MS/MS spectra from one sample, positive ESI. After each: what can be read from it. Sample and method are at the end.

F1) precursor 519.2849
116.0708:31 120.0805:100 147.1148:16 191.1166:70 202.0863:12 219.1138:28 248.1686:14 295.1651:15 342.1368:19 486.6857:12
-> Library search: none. Formula: undetermined. Small ions: 120.0805 C8H10N+, 116.0708 C5H10NO2+. Observed at 2.9 min.

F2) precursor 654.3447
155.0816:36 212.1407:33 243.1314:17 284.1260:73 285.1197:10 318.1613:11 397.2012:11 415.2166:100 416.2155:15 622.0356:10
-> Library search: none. Formula: undetermined. Small ions: 155.0816 C7H11N2O2+. Observed at 3.0 min.

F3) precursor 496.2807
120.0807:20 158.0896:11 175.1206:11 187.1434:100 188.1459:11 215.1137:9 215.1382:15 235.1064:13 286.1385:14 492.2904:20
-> Best ion formula, uncertain: C28H38N3O5+. Observed at 3.7 min.
Candidates for C28H37N3O5 [M+H]+, with the chance of each: CCOC(=O)c1c(C)n(Cc2ccccc2)c2ccc(OCC(O)CN3CCN(CCO)CC3)cc12 (40%); something else (60%)

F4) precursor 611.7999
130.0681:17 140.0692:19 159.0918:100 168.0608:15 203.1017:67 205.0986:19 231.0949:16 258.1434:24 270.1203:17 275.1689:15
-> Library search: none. Formula: undetermined. Small ions: 159.0918 C10H11N2+. Observed at 3.9 min.

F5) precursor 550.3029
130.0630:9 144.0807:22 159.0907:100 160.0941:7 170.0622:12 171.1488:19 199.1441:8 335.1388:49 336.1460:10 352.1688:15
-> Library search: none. Formula: undetermined. Small ions: 159.0907 C10H11N2+, 144.0807 C10H10N+. Observed at 4.0 min.

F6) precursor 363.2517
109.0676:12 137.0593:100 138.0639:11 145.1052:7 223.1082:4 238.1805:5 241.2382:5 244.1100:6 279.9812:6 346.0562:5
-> Best ion formula, uncertain: C22H35O4+. Observed at 6.3 min.

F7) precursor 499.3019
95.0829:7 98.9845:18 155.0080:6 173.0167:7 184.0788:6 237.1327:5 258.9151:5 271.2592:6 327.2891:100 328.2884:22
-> Probably LPG 17:0, C23H47O9P, as [M+H]+. Observed at 7.0 min.

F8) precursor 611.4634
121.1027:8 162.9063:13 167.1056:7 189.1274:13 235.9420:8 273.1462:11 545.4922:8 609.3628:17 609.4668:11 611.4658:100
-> Best ion formula, uncertain: C37H64NaO5+. This ion alone may not settle the call. Observed at 9.5 min.

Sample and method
Organism: Mus musculus
Mass spectrometer: impact
This injection: health: healthy; material: caecum tissue; extract: methanol-water (1:1); method: C18 RP-UHPLC, Bruker Maxis Impact, positive ESI
Dataset: SEED Grants - Intestinal FXR agonism protects against colon cancer via secondary metabolites communication
Keywords: SEED Grants, Mouse, GNPS, Metabolomics
